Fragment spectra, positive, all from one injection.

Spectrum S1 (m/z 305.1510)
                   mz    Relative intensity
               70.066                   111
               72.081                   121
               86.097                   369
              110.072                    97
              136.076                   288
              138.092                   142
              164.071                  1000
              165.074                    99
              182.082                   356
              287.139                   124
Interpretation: Best ion formula, uncertain: C16H21N2O4+. A better scan would help confirm this. (p = 0.89). Elutes at 2.3 min.
Peak formulas, by exact mass: 70.066: C4H8N+; 72.081: C4H10N+; 86.097: C5H12N+; 136.076: C8H10NO+; 138.092: C8H12NO+; 164.071: C9H10NO2+; 182.082: C9H12NO3+; 287.139: C16H19N2O3+ (loss of H2O)

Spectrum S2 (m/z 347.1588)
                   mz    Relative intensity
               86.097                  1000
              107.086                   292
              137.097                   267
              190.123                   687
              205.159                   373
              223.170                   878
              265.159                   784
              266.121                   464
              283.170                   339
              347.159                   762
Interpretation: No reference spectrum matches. Formula: undetermined. Fragments with one fitting formula: 137.097 C9H13O+, 107.086 C8H11+, 86.097 C5H12N+. Often a marker: 86.097 (leucine or isoleucine immonium); isomers are possible. Elutes at 2.4 min.

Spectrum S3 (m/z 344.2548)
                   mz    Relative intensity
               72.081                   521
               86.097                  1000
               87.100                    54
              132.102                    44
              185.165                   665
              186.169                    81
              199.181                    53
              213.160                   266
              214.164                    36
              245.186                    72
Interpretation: [M+H]+ of C17H33N3O4; a weak lead is Val-Leu-Ile, CCC(C)C(NC(=O)C(CC(C)C)NC(=O)C(N)C(C)C)C(=O)O or something close to it. (p = 0.52). Elutes at 2.4 min.
Candidates for C17H33N3O4 [M+H]+, with the chance of each: Val-Ile-Ile, CCC(C)C(NC(=O)C(NC(=O)C(N)C(C)C)C(C)CC)C(=O)O: 0.06; Val-Ile-Leu, CCC(C)C(NC(=O)C(N)C(C)C)C(=O)NC(CC(C)C)C(=O)O: 0.04; Val-Leu-Ile, CCC(C)C(NC(=O)C(CC(C)C)NC(=O)C(N)C(C)C)C(=O)O: 0.03; not listed: 0.87
Peak formulas, by exact mass: 72.081: C4H10N+; 86.097: C5H12N+; 132.102: C6H14NO2+; 185.165: C10H21N2O+; 199.181: C11H23N2O+; 213.160: C11H21N2O2+; 245.186: C12H25N2O3+ (loss of C5H9NO)

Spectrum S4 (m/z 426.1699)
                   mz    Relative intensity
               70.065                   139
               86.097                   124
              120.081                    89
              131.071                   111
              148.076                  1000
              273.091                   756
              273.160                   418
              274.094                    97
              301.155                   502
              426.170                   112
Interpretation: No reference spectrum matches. Formula candidates: C19H28N3O6S+, score 0.65. If right, neutral C19H27N3O6S, [M+H]+. Assuming C19H28N3O6S+: peaks explained: 301.155 C17H21N2O3+, 273.160 C16H21N2O2+, 273.091 C11H17N2O4S+, 148.076 C9H10NO+, 131.071 C6H11O3+, 120.081 C8H10N+, 86.097 C5H12N+, 70.065 C4H8N+. Elutes at 2.4 min.

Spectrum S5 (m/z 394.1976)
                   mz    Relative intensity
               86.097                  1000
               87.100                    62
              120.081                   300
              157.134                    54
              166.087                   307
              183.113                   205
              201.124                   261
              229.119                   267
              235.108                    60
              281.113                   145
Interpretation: C19H28N3O6+; most likely C19H27N3O6 as [M+H]+. No structure assigned. (p = 1.00). Elutes at 2.4 min.
Candidates for C19H27N3O6 [M+H]+, with the chance of each: Ile-Asp-Phe, CCC(C)C(N)C(=O)NC(CC(=O)O)C(=O)NC(Cc1ccccc1)C(=O)O: 0.30; Leu-Asp-Phe, CC(C)CC(N)C(=O)NC(CC(=O)O)C(=O)NC(Cc1ccccc1)C(=O)O: 0.12; not listed: 0.58
Peak formulas, by exact mass: 86.097: C5H12N+; 120.081: C8H10N+; 157.134: C8H17N2O+; 166.087: C9H12NO2+; 183.113: C9H15N2O2+; 201.124: C9H17N2O3+; 229.119: C10H17N2O4+; 235.108: C12H15N2O3+; 281.113: C13H17N2O5+

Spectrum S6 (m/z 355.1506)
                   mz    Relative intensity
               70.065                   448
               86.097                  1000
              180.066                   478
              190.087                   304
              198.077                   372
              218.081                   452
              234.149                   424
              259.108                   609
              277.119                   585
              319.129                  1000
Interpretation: C16H23N2O7+; most likely C16H22N2O7 as [M+H]+. No structure assigned. (p = 0.85). Elutes at 2.4 min.
Peak formulas, by exact mass: 70.065: C4H8N+; 86.097: C5H12N+; 180.066: C9H10NO3+; 190.087: C11H12NO2+; 198.077: C9H12NO4+; 218.081: C12H12NO3+; 234.149: C14H20NO2+; 259.108: C14H15N2O3+ (loss of C2H8O4); 277.119: C14H17N2O4+ (loss of C2H6O3); 319.129: C16H19N2O5+ (loss of 2 H2O)

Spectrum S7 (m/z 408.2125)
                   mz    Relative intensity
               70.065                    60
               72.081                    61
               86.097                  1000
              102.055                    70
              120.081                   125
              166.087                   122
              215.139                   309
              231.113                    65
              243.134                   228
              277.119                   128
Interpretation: [M+H]+ of C20H29N3O6; a weak lead is Ile-Glu-Phe, CCC(C)C(N)C(=O)NC(CCC(=O)O)C(=O)NC(Cc1ccccc1)C(=O)O or something close to it. (p = 0.52). Elutes at 2.4 min.
Candidates for C20H29N3O6 [M+H]+, with the chance of each: Ile-Glu-Phe, CCC(C)C(N)C(=O)NC(CCC(=O)O)C(=O)NC(Cc1ccccc1)C(=O)O: 0.34; Leu-Glu-Phe, CC(C)CC(N)C(=O)NC(CCC(=O)O)C(=O)NC(Cc1ccccc1)C(=O)O: 0.09; Glu-Ile-Phe, CCC(C)C(NC(=O)C(N)CCC(=O)O)C(=O)NC(Cc1ccccc1)C(=O)O: 0.04; not listed: 0.53
Peak formulas, by exact mass: 70.065: C4H8N+; 72.081: C4H10N+; 86.097: C5H12N+; 102.055: C4H8NO2+; 120.081: C8H10N+; 166.087: C9H12NO2+; 215.139: C10H19N2O3+; 231.113: C13H15N2O2+; 243.134: C11H19N2O4+; 277.119: C14H17N2O4+

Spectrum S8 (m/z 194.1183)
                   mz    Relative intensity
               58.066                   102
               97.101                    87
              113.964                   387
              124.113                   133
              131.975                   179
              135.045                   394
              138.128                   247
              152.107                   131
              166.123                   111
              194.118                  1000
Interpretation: Best ion formula, uncertain: C11H16NO2+. (p = 0.54). Elutes at 2.4 min.
Peak formulas, by exact mass: 58.066: C3H8N+; 97.101: C7H13+ (loss of C4H3NO2); 124.113: C8H14N+ (loss of C3H2O2); 135.045: C8H7O2+ (loss of C3H9N); 138.128: C9H16N+ (loss of C2O2); 152.107: C9H14NO+ (loss of C2H2O); 166.123: C10H16NO+ (loss of CO); 194.118: precursor

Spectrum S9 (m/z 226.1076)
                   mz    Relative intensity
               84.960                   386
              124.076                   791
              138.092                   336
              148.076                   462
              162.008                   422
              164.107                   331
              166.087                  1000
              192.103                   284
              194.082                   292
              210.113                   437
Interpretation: C11H16NO4+; most likely C11H15NO4 as [M+H]+. No structure assigned. (p = 0.76). Elutes at 2.4 min.
Peak formulas, by exact mass: 124.076: C7H10NO+; 138.092: C8H12NO+ (loss of C3H4O3); 148.076: C9H10NO+ (loss of C2H6O3); 164.107: C10H14NO+ (loss of CH2O3); 166.087: C9H12NO2+ (loss of C2H4O2); 194.082: C10H12NO3+ (loss of CH4O)

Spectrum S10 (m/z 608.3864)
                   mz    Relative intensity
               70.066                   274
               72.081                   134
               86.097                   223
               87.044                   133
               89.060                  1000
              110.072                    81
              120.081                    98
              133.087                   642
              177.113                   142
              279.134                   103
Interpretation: Best ion formula, uncertain: C26H58NO14+. (p = 0.78). Elutes at 2.4 min.
Peak formulas, by exact mass: 87.044: C4H7O2+; 89.060: C4H9O2+; 133.087: C6H13O3+; 177.113: C8H17O4+

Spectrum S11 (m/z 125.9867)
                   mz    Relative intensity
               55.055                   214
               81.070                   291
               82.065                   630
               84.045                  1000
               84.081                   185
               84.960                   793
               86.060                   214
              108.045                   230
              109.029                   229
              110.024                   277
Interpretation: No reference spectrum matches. Formula: undetermined. Elutes at 2.5 min.

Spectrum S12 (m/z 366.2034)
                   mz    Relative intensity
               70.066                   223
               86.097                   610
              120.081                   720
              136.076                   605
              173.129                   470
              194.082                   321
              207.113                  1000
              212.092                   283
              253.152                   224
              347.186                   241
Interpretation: C18H28N3O5+; most likely C18H27N3O5 as [M+H]+. No structure assigned. (p = 0.78). Elutes at 2.5 min.
Candidates for C18H27N3O5 [M+H]+, with the chance of each: Tyr-Ala-Leu, CC(C)CC(NC(=O)C(C)NC(=O)C(N)Cc1ccc(O)cc1)C(=O)O: 0.20; Ser-Phe-Leu, CC(C)CC(NC(=O)C(Cc1ccccc1)NC(=O)C(N)CO)C(=O)O: 0.09; Ala-Tyr-Ile, CCC(C)C(NC(=O)C(Cc1ccc(O)cc1)NC(=O)C(C)N)C(=O)O: 0.07; Leu-Ser-Phe, CC(C)CC(N)C(=O)NC(CO)C(=O)NC(Cc1ccccc1)C(=O)O: 0.06; Ser-Phe-Ile, CCC(C)C(NC(=O)C(Cc1ccccc1)NC(=O)C(N)CO)C(=O)O: 0.04; not listed: 0.54
Peak formulas, by exact mass: 70.066: C4H8N+; 86.097: C5H12N+; 120.081: C8H10N+; 136.076: C8H10NO+; 173.129: C8H17N2O2+; 194.082: C10H12NO3+; 207.113: C11H15N2O2+; 212.092: C10H14NO4+; 347.186: C18H25N3O4+•

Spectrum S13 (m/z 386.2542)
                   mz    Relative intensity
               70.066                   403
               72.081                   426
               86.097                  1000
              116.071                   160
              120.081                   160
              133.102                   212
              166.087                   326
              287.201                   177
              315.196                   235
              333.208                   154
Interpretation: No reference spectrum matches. Formula candidates: C20H36NO6+, score 0.76. Assuming C20H36NO6+: fragments: 333.208 C20H29O4+, 315.196 C20H27O3+, 287.201 C19H27O2+, 166.087 C9H12NO2+, 133.102 C10H13+. Elutes at 2.5 min.

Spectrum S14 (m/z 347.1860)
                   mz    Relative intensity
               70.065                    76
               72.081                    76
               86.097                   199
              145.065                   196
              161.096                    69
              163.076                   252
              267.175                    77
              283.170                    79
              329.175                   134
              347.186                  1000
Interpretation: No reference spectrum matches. Formula: undetermined. Neutral losses: H2O to 329.175, CH2O2 + H2O to 283.170. Fragments with one fitting formula: 86.097 C5H12N+, 72.081 C4H10N+, 70.065 C4H8N+. Often a marker: 86.097 (leucine or isoleucine immonium), 70.065 (proline immonium); isomers are possible. Elutes at 2.5 min.

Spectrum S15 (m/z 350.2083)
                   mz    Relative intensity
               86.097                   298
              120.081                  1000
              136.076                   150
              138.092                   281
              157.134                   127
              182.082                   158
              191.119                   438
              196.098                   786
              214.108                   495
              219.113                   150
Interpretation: C18H28N3O4+; most likely C18H27N3O4 as [M+H]+. No structure assigned. A better scan would help confirm this. (p = 0.85). Elutes at 2.5 min.
Candidates for C18H27N3O4 [M+H]+, with the chance of each: Ala-Ile-Phe, CCC(C)C(NC(=O)C(C)N)C(=O)NC(Cc1ccccc1)C(=O)O: 0.07; Leu-Ala-Phe, CC(C)CC(N)C(=O)NC(C)C(=O)NC(Cc1ccccc1)C(=O)O: 0.04; not listed: 0.89
Peak formulas, by exact mass: 86.097: C5H12N+; 120.081: C8H10N+; 136.076: C8H10NO+; 138.092: C8H12NO+; 157.134: C8H17N2O+; 182.082: C9H12NO3+; 191.119: C11H15N2O+; 196.098: C10H14NO3+; 214.108: C10H16NO4+; 219.113: C12H15N2O2+

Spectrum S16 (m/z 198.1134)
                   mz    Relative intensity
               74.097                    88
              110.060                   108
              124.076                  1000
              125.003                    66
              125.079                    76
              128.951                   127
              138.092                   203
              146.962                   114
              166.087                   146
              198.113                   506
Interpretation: C10H16NO3+; most likely C10H15NO3 as [M+H]+. No structure assigned. (p = 0.77). Elutes at 2.5 min.
Candidates for C10H15NO3 [M+H]+, with the chance of each: 2-Carbomethoxytropinone, COC(=O)C1C(=O)CC2CCC1N2C: 0.08; (4-ethyl-1-methyl-5-oxo-2H-pyrrol-2-yl) propanoate, CCC(=O)OC1C=C(CC)C(=O)N1C: 0.03; not listed: 0.89
Peak formulas, by exact mass: 74.097: C4H12N+; 110.060: C6H8NO+ (loss of C4H8O2); 124.076: C7H10NO+ (loss of C3H6O2); 138.092: C8H12NO+ (loss of C2H4O2); 166.087: C9H12NO2+ (loss of CH4O); 198.113: precursor

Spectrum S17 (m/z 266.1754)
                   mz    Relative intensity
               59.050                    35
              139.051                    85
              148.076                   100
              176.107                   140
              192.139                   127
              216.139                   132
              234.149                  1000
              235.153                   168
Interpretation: C15H24NO3+; most likely C15H23NO3 as [M+H]+. No structure assigned. (p = 0.84). Elutes at 2.5 min.
Peak formulas, by exact mass: 148.076: C9H10NO+; 176.107: C11H14NO+ (loss of C4H10O2); 192.139: C12H18NO+ (loss of C3H6O2); 216.139: C14H18NO+ (loss of CH6O2); 234.149: C14H20NO2+ (loss of CH4O)

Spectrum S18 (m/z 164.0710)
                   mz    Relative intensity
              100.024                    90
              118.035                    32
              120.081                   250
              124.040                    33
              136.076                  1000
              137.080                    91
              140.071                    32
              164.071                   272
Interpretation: [M+H-H2O]+ of C9H11NO3; best candidate, uncertain: Tyrosine, NC(Cc1ccc(O)cc1)C(=O)O. (p = 0.66). Elutes at 2.5 min.
Candidates for C9H11NO3 [M+H-H2O]+, with the chance of each: Tyrosine, NC(Cc1ccc(O)cc1)C(=O)O: 0.66; not listed: 0.34
Peak formulas, by exact mass: 120.081: C8H10N+ (loss of CO2); 136.076: C8H10NO+ (loss of CO); 164.071: precursor

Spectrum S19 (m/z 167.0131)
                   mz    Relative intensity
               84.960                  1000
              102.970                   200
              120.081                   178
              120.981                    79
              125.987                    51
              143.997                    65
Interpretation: Probably not a sample metabolite as such: calcium adduct ion, CaC5H7N2O2+. (p = 0.86). Elutes at 2.6 min.

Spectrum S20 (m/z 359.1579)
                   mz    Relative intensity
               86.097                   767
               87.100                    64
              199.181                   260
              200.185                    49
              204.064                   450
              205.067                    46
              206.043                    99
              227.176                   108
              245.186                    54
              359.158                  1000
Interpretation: C17H24N2NaO5+; most likely C17H24N2O5 as [M+Na]+. No structure assigned. (p = 0.79). Elutes at 2.6 min.
Peak formulas, by exact mass: 86.097: C5H12N+; 204.064: C9H11NNaO3+; 206.043: C8H9NNaO4+; 359.158: precursor

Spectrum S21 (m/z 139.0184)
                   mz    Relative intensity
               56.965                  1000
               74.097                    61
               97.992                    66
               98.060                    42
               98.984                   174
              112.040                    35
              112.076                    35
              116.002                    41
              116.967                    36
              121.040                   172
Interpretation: Reads as inorganic or metal-containing ion. A better scan would help confirm this. (p = 0.78). Elutes at 2.6 min.

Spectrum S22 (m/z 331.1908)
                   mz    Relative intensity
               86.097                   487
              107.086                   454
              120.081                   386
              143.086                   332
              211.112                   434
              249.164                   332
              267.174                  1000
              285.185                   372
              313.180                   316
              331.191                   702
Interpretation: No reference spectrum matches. Formula: undetermined. Neutral losses: H2O to 313.180, CH2O2 to 285.185, CH2O2 + H2O to 267.174. Fragments with one fitting formula: 143.086 C11H11+, 120.081 C8H10N+, 107.086 C8H11+, 86.097 C5H12N+. Often a marker: 120.081 (phenylalanine immonium), 86.097 (leucine or isoleucine immonium); isomers are possible. Elutes at 2.6 min.

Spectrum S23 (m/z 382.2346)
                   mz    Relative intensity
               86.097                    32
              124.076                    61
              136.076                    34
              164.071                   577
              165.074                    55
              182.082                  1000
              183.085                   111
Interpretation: Best ion formula, uncertain: C19H32N3O5+. Another ion of the same compound would help confirm this. (p = 0.53). Elutes at 2.6 min.
Peak formulas, by exact mass: 124.076: C7H10NO+; 164.071: C9H10NO2+; 182.082: C9H12NO3+

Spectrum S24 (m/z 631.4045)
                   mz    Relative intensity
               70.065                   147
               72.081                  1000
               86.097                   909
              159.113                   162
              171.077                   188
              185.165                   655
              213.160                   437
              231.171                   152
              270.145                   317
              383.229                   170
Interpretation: [M+H]+ of C29H54N6O9; a weak lead is CC(C)CC(N)C(=O)NC(C(=O)NC(C(=O)NC(C(=O)NC(CO)C(=O)NC(CC(C)C)C(=O)O)C(C)C)C(C)O)C(C)C or something close to it. (p = 0.51). Elutes at 2.6 min.
Peak formulas, by exact mass: 70.065: C4H8N+; 72.081: C4H10N+; 86.097: C5H12N+; 159.113: C7H15N2O2+; 171.077: C7H11N2O3+; 185.165: C10H21N2O+; 213.160: C11H21N2O2+; 231.171: C11H23N2O3+; 270.145: C12H20N3O4+

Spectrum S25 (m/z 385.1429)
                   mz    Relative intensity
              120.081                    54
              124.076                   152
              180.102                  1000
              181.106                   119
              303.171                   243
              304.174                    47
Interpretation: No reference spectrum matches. Formula candidates: C17H25N2O6S+, score 0.67. If right, neutral C17H24N2O6S, [M+H]+. Assuming C17H25N2O6S+: peaks explained: 303.171 C17H23N2O3+, 180.102 C10H14NO2+, 124.076 C7H10NO+, 120.081 C8H10N+. Elutes at 2.6 min.

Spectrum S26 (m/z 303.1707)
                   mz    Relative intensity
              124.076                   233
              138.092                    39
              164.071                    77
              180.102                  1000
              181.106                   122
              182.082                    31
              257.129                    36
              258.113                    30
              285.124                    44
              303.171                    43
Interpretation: Best ion formula, uncertain: C17H23N2O3+. (p = 0.53). Elutes at 2.6 min.
Peak formulas, by exact mass: 124.076: C7H10NO+; 164.071: C9H10NO2+; 180.102: C10H14NO2+; 303.171: precursor

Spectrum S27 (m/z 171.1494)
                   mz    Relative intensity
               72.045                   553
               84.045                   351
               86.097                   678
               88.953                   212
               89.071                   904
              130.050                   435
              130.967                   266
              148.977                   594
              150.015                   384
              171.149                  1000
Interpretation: Best ion formula, uncertain: C9H19N2O+. A better scan would help confirm this. Elutes at 2.6 min.

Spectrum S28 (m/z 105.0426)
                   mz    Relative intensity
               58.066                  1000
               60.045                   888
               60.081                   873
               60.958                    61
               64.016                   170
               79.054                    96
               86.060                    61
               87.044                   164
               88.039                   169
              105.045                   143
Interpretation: Composition C4H6N2Na+; not identified further. Another ion of the same compound would help confirm this. Elutes at 2.6 min.

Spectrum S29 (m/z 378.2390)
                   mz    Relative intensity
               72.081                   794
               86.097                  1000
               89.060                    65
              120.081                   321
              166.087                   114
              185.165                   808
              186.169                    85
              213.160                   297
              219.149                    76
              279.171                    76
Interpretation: [M+H]+ of C20H31N3O4; a weak lead is Val-Ile-Phe, CCC(C)C(NC(=O)C(N)C(C)C)C(=O)NC(Cc1ccccc1)C(=O)O or something close to it. Likely class: Polypeptides. (p = 0.52). Elutes at 2.6 min.
Candidates for C20H31N3O4 [M+H]+, with the chance of each: Val-Leu-Phe, CC(C)CC(NC(=O)C(N)C(C)C)C(=O)NC(Cc1ccccc1)C(=O)O: 0.19; Val-Ile-Phe, CCC(C)C(NC(=O)C(N)C(C)C)C(=O)NC(Cc1ccccc1)C(=O)O: 0.08; not listed: 0.73
Peak formulas, by exact mass: 72.081: C4H10N+; 86.097: C5H12N+; 120.081: C8H10N+; 166.087: C9H12NO2+; 185.165: C10H21N2O+; 213.160: C11H21N2O2+; 219.149: C13H19N2O+; 279.171: C15H23N2O3+ (loss of C5H9NO)

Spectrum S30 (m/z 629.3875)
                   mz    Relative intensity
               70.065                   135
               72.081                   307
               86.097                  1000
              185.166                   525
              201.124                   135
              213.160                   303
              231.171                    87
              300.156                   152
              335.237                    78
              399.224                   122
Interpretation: C29H53N6O9+; most likely C29H52N6O9 as [M+H]+. No structure assigned. (p = 0.74). Elutes at 2.6 min.
Candidates for C29H52N6O9 [M+H]+, with the chance of each: CCC(C)C(NC(=O)C(CC(=O)O)NC(=O)C(N)CC(C)C)C(=O)NC(C(=O)NC(C(=O)NC(C)C(=O)O)C(C)C)C(C)C: 0.07; CCC(C)C(NC(=O)CNC(=O)C(NC(=O)C(N)C(C)C)C(C)CC)C(=O)NC(C(=O)NC(CC(=O)O)C(=O)O)C(C)CC (in silico): 0.05; not listed: 0.88
Peak formulas, by exact mass: 70.065: C4H8N+; 72.081: C4H10N+; 86.097: C5H12N+; 185.166: C10H21N2O+; 201.124: C9H17N2O3+; 213.160: C11H21N2O2+; 231.171: C11H23N2O3+; 300.156: C13H22N3O5+; 335.237: C24H31O+; 399.224: C18H31N4O6+

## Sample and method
Source: Mus musculus
Instrument: Q-Exactive
Study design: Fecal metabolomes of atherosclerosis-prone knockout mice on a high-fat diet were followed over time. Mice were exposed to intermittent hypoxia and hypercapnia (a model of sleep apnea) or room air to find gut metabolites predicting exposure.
Material: feces
Study: assorted dataset
